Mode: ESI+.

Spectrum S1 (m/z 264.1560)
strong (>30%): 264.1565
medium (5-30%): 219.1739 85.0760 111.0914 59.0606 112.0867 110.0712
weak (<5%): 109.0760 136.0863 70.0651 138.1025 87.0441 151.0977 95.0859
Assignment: Likely siloxane background ion. This scan alone may not settle the call. Confidence 0.91. RT = 10.1 min

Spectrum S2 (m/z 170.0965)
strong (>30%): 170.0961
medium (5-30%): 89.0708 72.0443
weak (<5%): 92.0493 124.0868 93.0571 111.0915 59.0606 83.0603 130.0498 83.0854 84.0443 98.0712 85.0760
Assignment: Ion formula probably C12H12N+. Possibly formed in the source. RT = 10.1 min

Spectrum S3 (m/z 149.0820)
strong (>30%): 67.0291 [C3H3N2+ (C4H6N2 lost)] 149.0818 [C7H9N4+ precursor]
medium (5-30%): 105.0334 108.0682 [C6H8N2+•] 122.0711 [C6H8N3+ (HCN lost)] 107.0602 [C6H7N2+ (CH2N2 lost)] 140.0817 109.0764 [C6H9N2+ (CN2 lost)] 110.0837 108.0564 [C5H6N3+ (C2H3N lost)] 68.0495 [C4H6N+ (C3H3N3 lost)]
weak (<5%): 66.0338 [C4H4N+ (C3H5N3 lost)] 81.0447 68.0324
Assignment: Ion C7H9N4+, likely [M+H]+ of C7H8N4; structure open. Confidence 0.80. RT = 10.1 min.
Chance of each structure for C7H8N4 [M+H]+: 0.09 (4,6-Dimethylpyrimidin-2-yl)cyanamide, Cc1cc(C)nc(NC#N)n1; 0.09 (2,6-dimethylpyrimidin-4-yl)cyanamide, Cc1cc(NC#N)nc(C)n1; 0.06 5,7-dimethyl-[1,2,4]triazolo[1,5-a]pyrimidine, Cc1cc(C)n2ncnc2n1; 0.76 something else

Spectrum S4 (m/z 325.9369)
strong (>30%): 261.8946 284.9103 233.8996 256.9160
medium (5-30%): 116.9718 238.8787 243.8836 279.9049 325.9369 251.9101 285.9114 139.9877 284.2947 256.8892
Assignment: Likely inorganic or metal-containing ion. Confidence 0.80. RT = 10.1 min

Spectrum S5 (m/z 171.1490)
strong (>30%): 171.1488 [C9H19N2O+ precursor] 89.0708 [C3H9N2O+ (C6H10 lost)] 72.0443 [C3H6NO+ (C6H13N lost)]
medium (5-30%): 83.0854 [C6H11+ (C3H8N2O lost)] 130.0498
weak (<5%): 84.0443 [C4H6NO+ (C5H13N lost)] 126.1023 154.1334 55.0544 130.1588 59.0605 100.1120 111.0915 113.1071
Assignment: Ion C9H19N2O+, likely [M+H]+ of C9H18N2O; structure open. Confidence 0.90. RT = 10.2 min.
Chance of each structure for C9H18N2O [M+H]+: 0.25 3-Cyclohexyl-1,1-dimethylurea, CN(C)C(=O)NC1CCCCC1; 0.75 something else

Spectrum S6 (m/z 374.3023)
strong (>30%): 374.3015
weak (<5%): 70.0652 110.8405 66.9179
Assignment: The ion is C22H41NNaO2+. This ion alone may not settle the call. RT = 10.2 min

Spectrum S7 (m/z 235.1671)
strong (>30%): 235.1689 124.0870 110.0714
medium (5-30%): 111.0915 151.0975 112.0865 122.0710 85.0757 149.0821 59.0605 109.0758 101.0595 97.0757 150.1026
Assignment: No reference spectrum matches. Ranked ion formulas (unconfirmed): C11H19N6+ (95% of fragment height). If C11H19N6+: main product ions: 151.0975 C7H11N4+, 150.1026 C8H12N3+, 149.0821 C7H9N4+, 124.0870 C6H10N3+, 122.0710 C6H8N3+, 112.0865 C5H10N3+, 111.0915 C6H11N2+, 110.0714 C5H8N3+, 109.0758 C6H9N2+, 97.0757 C5H9N2+, 85.0757 C4H9N2+, 59.0605 C2H7N2+. RT = 10.2 min

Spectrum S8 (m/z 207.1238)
strong (>30%): 165.1133 [C8H13N4+ (C2H2O lost)] 73.0648 [C4H9O+] 207.1229 [C10H15N4O+ precursor] 115.9640 124.0869 [C6H10N3+ (C4H5NO lost)]
medium (5-30%): 148.0867 [C8H10N3+ (C2H5NO lost)] 166.0970 [C8H12N3O+ (C2H3N lost)] 156.9905 137.0822 [C6H9N4+ (C4H6O lost)] 83.0602 [C4H7N2+] 59.0494 [C3H7O+] 133.9745 191.1422 165.0770 [C7H9N4O+ (C3H6 lost)]
Assignment: Ion formula probably C10H15N4O+. Confidence 0.81. RT = 10.2 min

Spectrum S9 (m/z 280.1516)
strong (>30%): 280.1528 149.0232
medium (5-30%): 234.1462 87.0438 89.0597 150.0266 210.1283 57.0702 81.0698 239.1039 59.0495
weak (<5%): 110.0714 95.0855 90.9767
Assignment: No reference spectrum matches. Ranked ion formulas (unconfirmed): C13H23NNaO4+ (68% of fragment height). Neutral losses: CH2O2 to 234.1462. By mass alone: 110.0714 C5H8N3+, 95.0855 C7H11+, 89.0597 C4H9O2+, 87.0438 C4H7O2+, 81.0698 C6H9+, 59.0495 C3H7O+, 57.0702 C4H9+. Possible markers: 89.0597 (polyethylene glycol unit). RT = 10.2 min

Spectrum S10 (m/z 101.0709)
strong (>30%): 59.0606 [C2H7N2+ (C2H2O lost)]
medium (5-30%): 101.0709 [C4H9N2O+ precursor] 60.0445 [C2H6NO+ (C2H3N lost)] 56.0497 [C3H6N+ (CH3NO lost)] 58.0654 [C3H8N+ (HNCO lost)]
weak (<5%): 84.0807 58.0290 60.0639 72.0807 83.0854 55.0545 70.0651
Assignment: Ion C4H9N2O+, likely [M+H]+ of C4H8N2O; structure open. Confidence 0.80. RT = 10.2 min

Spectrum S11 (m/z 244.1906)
strong (>30%): 226.1799 [C13H24NO2+ (H2O lost)] 202.1085
medium (5-30%): 161.0819 163.1479 [C12H19+ (CH7NO3 lost)] 180.1745 [C12H22N+ (CH2O2 + H2O lost)] 81.0698 [C6H9+] 83.0854 [C6H11+] 181.1588 [C12H21O+ (CH5NO2 lost)] 220.1191 97.1011 [C7H13+] 95.0853 [C7H11+] 107.0853 [C8H11+] 121.1010 [C9H13+] 198.1847 [C12H24NO+ (CH2O2 lost)]
Assignment: Ion C13H26NO3+, likely [M+H]+ of C13H25NO3; structure open. Confidence 0.90. RT = 10.2 min.
Chance of each structure for C13H25NO3 [M+H]+: 0.13 13-amino-13-oxotridecanoic acid, NC(=O)CCCCCCCCCCCC(=O)O (in silico); 0.03 12-formamidododecanoic acid, O=CNCCCCCCCCCCCC(=O)O; 0.84 something else

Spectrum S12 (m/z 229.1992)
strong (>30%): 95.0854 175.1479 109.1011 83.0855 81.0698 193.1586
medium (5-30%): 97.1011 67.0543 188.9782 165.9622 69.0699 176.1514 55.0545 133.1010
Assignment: Ion formula probably C13H26NO2+. What was isolated is the M+1 isotope of that ion. Confidence 0.89. RT = 10.2 min

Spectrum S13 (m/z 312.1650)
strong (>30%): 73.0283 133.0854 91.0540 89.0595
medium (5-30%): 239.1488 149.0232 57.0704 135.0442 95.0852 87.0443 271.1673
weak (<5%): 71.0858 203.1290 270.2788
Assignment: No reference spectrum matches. Ranked ion formulas (unconfirmed): C12H26NO8+ (84% of fragment height). Top candidate: [M+NH4]+ of C12H22O8. If C12H26NO8+: assigned ions: 239.1488 C10H23O6+, 149.0232 C8H5O3+, 135.0442 C8H7O2+, 133.0854 C6H13O3+, 95.0852 C7H11+, 91.0540 C7H7+, 89.0595 C4H9O2+, 87.0443 C4H7O2+, 73.0283 C3H5O2+, 71.0858 C5H11+, 57.0704 C4H9+. RT = 10.2 min

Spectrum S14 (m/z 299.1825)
strong (>30%): 299.1827 [C14H28NaO5+ precursor]
medium (5-30%): 87.0441 [C4H7O2+] 89.0597 [C4H9O2+] 253.1776 [C13H26NaO3+ (CH2O2 lost)] 57.0701 [C4H9+]
weak (<5%): 133.0857 [C6H13O3+] 71.0854 [C5H11+] 175.0969 [C8H15O4+] 83.0856 [C6H11+] 235.8958 257.2666 199.0727 283.1767 101.0958 [C6H13O+]
Assignment: Ion C14H28NaO5+, likely [M+Na]+ of C14H28O5; structure open. This ion alone may not settle the call. Confidence 0.77. RT = 10.2 min

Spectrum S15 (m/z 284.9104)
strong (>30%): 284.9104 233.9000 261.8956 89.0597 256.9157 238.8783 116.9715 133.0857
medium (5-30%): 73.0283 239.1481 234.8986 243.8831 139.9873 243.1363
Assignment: Likely inorganic or metal-containing ion. Confidence 0.80. RT = 10.3 min

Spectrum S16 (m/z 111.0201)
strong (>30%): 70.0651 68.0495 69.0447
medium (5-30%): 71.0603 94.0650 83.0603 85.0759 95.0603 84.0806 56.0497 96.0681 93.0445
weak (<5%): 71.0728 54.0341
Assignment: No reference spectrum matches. No formula scored well. RT = 10.3 min

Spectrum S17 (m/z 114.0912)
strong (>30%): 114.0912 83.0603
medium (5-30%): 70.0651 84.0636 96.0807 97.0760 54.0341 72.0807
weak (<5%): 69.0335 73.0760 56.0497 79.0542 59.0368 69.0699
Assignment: Ion C6H12NO+, likely [M+H]+ of C6H11NO; structure open. RT = 10.3 min

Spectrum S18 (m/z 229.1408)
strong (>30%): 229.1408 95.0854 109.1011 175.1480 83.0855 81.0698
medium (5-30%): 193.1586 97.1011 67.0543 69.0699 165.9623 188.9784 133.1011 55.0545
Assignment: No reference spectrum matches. No formula scored well. RT = 10.3 min

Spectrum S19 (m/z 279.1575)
strong (>30%): 149.0233 [C8H5O3+]
medium (5-30%): 57.0701 [C4H9+] 219.0557 87.0440 [C4H7O2+] 234.1459 59.0494 [C3H7O+]
weak (<5%): 167.0338 [C8H7O4+] 81.0698 150.0270 237.0901 121.1009 112.0871 110.0705 124.0868
Assignment: Likely Dibutyl phthalate, CCCCOC(=O)c1ccccc1C(=O)OCCCC or a close isomer (C16H22O4, [M+H]+). Likely class: Benzene and substituted derivatives. Confidence 0.77. RT = 10.3 min.
Chance of each structure for C16H22O4 [M+H]+: 0.77 Dibutyl phthalate, CCCCOC(=O)c1ccccc1C(=O)OCCCC; 0.06 Diisobutyl phthalate, CC(C)COC(=O)c1ccccc1C(=O)OCC(C)C; 0.17 something else

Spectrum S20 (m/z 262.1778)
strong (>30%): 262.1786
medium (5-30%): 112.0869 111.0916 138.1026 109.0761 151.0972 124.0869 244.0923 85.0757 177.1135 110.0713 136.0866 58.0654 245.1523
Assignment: Ion formula probably C14H25NNaO2+. This ion alone may not settle the call. RT = 10.3 min

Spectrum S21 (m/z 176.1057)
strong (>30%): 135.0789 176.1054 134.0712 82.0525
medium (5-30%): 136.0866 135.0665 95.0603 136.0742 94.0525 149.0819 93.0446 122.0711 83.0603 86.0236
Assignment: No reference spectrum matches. No formula scored well. By mass alone: 149.0819 C7H9N4+, 136.0866 C7H10N3+, 135.0665 C6H7N4+, 134.0712 C7H8N3+, 122.0711 C6H8N3+. RT = 10.4 min

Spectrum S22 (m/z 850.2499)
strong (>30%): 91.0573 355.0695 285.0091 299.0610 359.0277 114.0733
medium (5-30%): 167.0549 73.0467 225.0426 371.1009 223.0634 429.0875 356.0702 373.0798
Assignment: Likely siloxane background ion. Confidence 0.95. RT = 10.4 min

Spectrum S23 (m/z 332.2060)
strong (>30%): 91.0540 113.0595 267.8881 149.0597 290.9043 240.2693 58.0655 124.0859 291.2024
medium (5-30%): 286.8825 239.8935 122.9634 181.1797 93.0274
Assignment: Ion formula probably C16H30NO6+. The call may need more than this one scan. RT = 10.4 min

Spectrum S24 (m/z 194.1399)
strong (>30%): 194.1401 [C9H16N5+ precursor] 136.0868 [C7H10N3+ (C2H6N2 lost)] 89.0596 153.1131 [C7H13N4+ (C2H3N lost)] 111.0915 [C6H11N2+ (C3H5N3 lost)] 177.1135 153.0545 112.0870 [C5H10N3+ (C4H6N2 lost)] 151.0972 [C7H11N4+ (C2H5N lost)] 110.0712 [C5H8N3+ (C4H8N2 lost)] 152.1181 [C8H14N3+ (CH2N2 lost)]
medium (5-30%): 125.0596 83.0602 [C4H7N2+] 150.1023 [C8H12N3+ (CH4N2 lost)]
Assignment: Ion formula probably C9H16N5+. Confidence 0.81. RT = 10.4 min

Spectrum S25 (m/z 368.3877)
strong (>30%): 368.3879 [C24H50NO+ precursor] 101.0596
medium (5-30%): 81.0698 [C6H9+] 57.0702 [C4H9+] 333.2782 88.0757 [C4H10NO+] 69.0700 [C5H9+] 59.0496 [C3H7O+]
weak (<5%): 71.0855 [C5H11+] 67.0543 [C5H7+] 95.0853 [C7H11+] 102.0916 [C5H12NO+] 340.0563 175.1475
Assignment: Ion formula probably C24H50NO+. The call may need more than this one scan. Confidence 0.58. RT = 10.4 min.
Chance of each structure for C24H49NO [M+H]+: 0.22 tetracosanamide, CCCCCCCCCCCCCCCCCCCCCCCC(N)=O; 0.78 something else

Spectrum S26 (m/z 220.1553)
strong (>30%): 179.0926 137.0821 [C6H9N4+ (C5H9N lost)] 178.1086 [C8H12N5+ (C3H6 lost)] 220.1555 [C11H18N5+ precursor] 112.0868 [C5H10N3+]
medium (5-30%): 136.0868 [C7H10N3+ (C4H8N2 lost)] 110.0712 [C5H8N3+] 177.1126 111.0915 [C6H11N2+] 138.1024 [C7H12N3+ (C4H6N2 lost)] 162.1022 [C9H12N3+ (C2H6N2 lost)] 59.0606 [C2H7N2+] 95.0602 [C5H7N2+] 179.1272
Assignment: Ion formula probably C11H18N5+. Confidence 0.52. RT = 10.4 min

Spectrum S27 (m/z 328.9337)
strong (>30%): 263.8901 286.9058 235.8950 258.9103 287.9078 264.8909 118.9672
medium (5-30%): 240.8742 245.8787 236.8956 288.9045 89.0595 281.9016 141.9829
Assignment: Likely inorganic or metal-containing ion. Confidence 0.80. RT = 10.4 min

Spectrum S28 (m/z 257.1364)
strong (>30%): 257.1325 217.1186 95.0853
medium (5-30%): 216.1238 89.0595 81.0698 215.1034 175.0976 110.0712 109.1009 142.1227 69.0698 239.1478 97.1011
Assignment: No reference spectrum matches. No formula scored well. By mass alone: 110.0712 C5H8N3+, 109.1009 C8H13+, 97.1011 C7H13+, 95.0853 C7H11+, 89.0595 C4H9O2+, 81.0698 C6H9+, 69.0698 C5H9+. Possible markers: 110.0712 (histidine immonium), 89.0595 (polyethylene glycol unit). RT = 10.5 min

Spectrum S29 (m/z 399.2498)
strong (>30%): 199.0727 [C6H16O5P+] 57.0702 [C4H9+] 101.0962 [C6H13O+] 299.1615 [C12H28O6P+] 372.2068 55.0546 [C4H7+] 83.0853 [C6H11+] 73.0284 [C3H5O2+]
medium (5-30%): 98.9841 [H4O4P+] 143.0102 [C2H8O5P+] 89.0593 [C4H9O2+] 71.0856 [C5H11+] 124.9998 [C2H6O4P+] 133.0863 [C6H13O3+]
Assignment: Likely Tri(butoxyethyl)phosphate, CCCCOCCOP(=O)(OCCOCCCC)OCCOCCCC (C18H39O7P, [M+H]+). Likely class: Organic phosphoric acids and derivatives. Confidence 0.78. RT = 10.5 min.
Chance of each structure for C18H39O7P [M+H]+: 0.78 Tri(butoxyethyl)phosphate, CCCCOCCOP(=O)(OCCOCCCC)OCCOCCCC; 0.22 something else

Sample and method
Acquired on: Q Exactive
Sample metadata: method: C18 positive ESI Q Exactive Plus; run type: blank
Data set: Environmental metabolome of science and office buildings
Keywords: built environment
